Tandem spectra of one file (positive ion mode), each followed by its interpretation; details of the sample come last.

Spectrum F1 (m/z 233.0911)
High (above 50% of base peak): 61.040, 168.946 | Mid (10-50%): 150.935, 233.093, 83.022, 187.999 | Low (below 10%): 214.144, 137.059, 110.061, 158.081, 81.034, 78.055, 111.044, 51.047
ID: Small ions: 158.081 C7H12NO3+, 111.044 C6H7O2+, 110.061 C6H8NO+, 81.034 C5H5O+, 78.055 C2H8NO2+. Elutes at 20 s.

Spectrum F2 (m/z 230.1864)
High (above 50% of base peak): 185.128 [C9H17N2O2+ (loss of C2H7N)], 126.091 [C7H12NO+] | Mid (10-50%): 61.040, 125.107 [C7H13N2+], 156.065, 159.988, 118.086 [C5H12NO2+], 160.985, 147.116, 143.956 | Low (below 10%): 144.940, 91.054 [C7H7+], 142.086 [C7H12NO2+ (loss of C4H12N2)], 100.076 [C5H10NO+], 143.119, 186.962, 107.086 [C8H11+], 81.070 [C6H9+], 202.010, 83.022, 98.060 [C5H8NO+], 212.128
ID: Ion formula probably C11H24N3O2+. Estimated probability 0.57. Elutes at 47 s.

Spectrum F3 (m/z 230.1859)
High (above 50% of base peak): 185.129 [C9H17N2O2+ (loss of C2H7N)], 126.091 [C7H12NO+] | Mid (10-50%): 125.107 [C7H13N2+], 159.989, 61.040, 142.086 [C7H12NO2+ (loss of C4H12N2)], 118.087 [C5H12NO2+], 156.066 | Low (below 10%): 160.985, 81.033 [C5H5O+], 147.117, 202.009, 143.118 [C7H15N2O+ (loss of C4H9NO)], 144.939, 147.025, 194.080, 203.008, 98.060 [C5H8NO+], 207.023, 189.006, 165.128, 166.951
ID: Ion formula probably C11H24N3O2+. Estimated probability 0.57. Elutes at 122 s.

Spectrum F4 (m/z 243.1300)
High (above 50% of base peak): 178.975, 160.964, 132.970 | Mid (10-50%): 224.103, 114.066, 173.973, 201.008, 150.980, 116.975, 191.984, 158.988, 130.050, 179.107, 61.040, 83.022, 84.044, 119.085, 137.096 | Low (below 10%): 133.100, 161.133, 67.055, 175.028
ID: Unassigned. Elutes at 137 s.

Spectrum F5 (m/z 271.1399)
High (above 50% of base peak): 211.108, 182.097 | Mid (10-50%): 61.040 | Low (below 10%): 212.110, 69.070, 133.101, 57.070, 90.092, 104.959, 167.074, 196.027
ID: Small ions: 133.101 C10H13+, 90.092 C4H12NO+, 69.070 C5H9+, 57.070 C4H9+. Elutes at 151 s.

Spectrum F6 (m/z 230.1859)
High (above 50% of base peak): 185.128 [C9H17N2O2+ (loss of C2H7N)], 126.091 [C7H12NO+] | Mid (10-50%): 125.107 [C7H13N2+], 61.040, 156.066, 160.984, 147.117, 118.086 [C5H12NO2+] | Low (below 10%): 143.118 [C7H15N2O+ (loss of C4H9NO)], 147.025, 119.085 [C9H11+], 142.086 [C7H12NO2+ (loss of C4H12N2)], 86.060 [C4H8NO+], 98.107, 189.008, 165.127, 121.065 [C8H9O+], 95.085 [C7H11+], 184.097, 212.127, 98.060 [C5H8NO+], 148.119
ID: Ion formula probably C11H24N3O2+. Estimated probability 0.57. Elutes at 156 s.

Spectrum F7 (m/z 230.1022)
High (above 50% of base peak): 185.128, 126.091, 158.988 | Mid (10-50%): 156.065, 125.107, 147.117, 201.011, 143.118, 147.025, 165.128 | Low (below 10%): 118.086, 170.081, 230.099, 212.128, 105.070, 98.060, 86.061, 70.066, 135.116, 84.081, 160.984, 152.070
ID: Ion formula probably C10H16NO5+. This ion alone may not settle the call. Some main peaks are unassigned, so the spectrum may be mixed. Elutes at 191 s.

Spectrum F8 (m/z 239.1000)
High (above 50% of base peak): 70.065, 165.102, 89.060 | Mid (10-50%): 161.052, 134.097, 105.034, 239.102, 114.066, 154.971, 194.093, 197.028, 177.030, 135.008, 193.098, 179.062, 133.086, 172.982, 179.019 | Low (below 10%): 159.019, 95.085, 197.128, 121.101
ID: Losses from the precursor: C6H6 to 161.052. Small ions: 114.066 C4H8N3O+, 89.060 C4H9O2+, 70.065 C4H8N+. Commonly read as 89.060 (polyethylene glycol unit), 70.065 (proline immonium), though other structures fit. Elutes at 295 s.

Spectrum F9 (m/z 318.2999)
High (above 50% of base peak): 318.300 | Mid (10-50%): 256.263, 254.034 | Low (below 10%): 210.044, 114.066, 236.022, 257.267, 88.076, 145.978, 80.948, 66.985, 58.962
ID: The ion is C18H40NO3+. Elutes at 301 s.

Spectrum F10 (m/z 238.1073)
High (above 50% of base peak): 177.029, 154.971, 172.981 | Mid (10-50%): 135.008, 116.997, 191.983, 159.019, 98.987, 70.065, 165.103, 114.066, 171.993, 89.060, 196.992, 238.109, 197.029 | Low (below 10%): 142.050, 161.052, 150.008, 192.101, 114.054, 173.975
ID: Small ions: 165.103 C9H13N2O+, 142.050 C6H8NO3+, 114.066 C4H8N3O+, 114.054 C5H8NO2+, 89.060 C4H9O2+, 70.065 C4H8N+. Commonly read as 70.065 (proline immonium), though other structures fit. Elutes at 373 s.

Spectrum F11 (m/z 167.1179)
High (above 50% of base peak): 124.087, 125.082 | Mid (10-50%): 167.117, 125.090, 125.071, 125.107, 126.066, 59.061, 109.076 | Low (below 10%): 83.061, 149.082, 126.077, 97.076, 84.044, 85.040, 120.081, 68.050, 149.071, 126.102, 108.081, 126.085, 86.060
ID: Ion formula probably C9H15N2O+. This ion alone may not settle the call. Elutes at 703 s.

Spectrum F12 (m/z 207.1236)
High (above 50% of base peak): 207.124 [precursor], 165.113 [C8H13N4+ (loss of C2H2O)], 148.087 [C8H10N3+ (loss of C2H5NO)], 190.097 [C10H12N3O+ (loss of NH3)], 124.087 [C6H10N3+ (loss of C4H5NO)], 166.097 [C8H12N3O+ (loss of C2H3N)] | Mid (10-50%): 149.071 [C8H9N2O+ (loss of C2H6N2)], 115.964, 125.082 [C5H9N4+ (loss of C5H6O)], 107.060 [C6H7N2+], 83.060 [C4H7N2+], 58.066 [C3H8N+], 149.082 [C7H9N4+ (loss of C3H6O)], 164.118 [C9H14N3+ (loss of HNCO)], 167.082, 166.109 [C9H14N2O+•], 147.091 [C9H11N2+ (loss of CH4N2O)], 167.092 [C7H11N4O+ (loss of C3H4)], 162.102 [C9H12N3+ (loss of CH3NO)], 165.077 [C7H9N4O+ (loss of C3H6)], 73.029, 59.061 [C2H7N2+]
ID: The ion is C10H15N4O+. A better scan would help confirm this. Estimated probability 0.98. Elutes at 705 s.

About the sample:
Acquired on: Q Exactive
Study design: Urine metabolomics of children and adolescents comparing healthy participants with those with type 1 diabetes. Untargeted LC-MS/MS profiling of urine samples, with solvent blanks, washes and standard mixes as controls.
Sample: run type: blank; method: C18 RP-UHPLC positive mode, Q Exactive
Project: SEED Grants - - Urine
MassIVE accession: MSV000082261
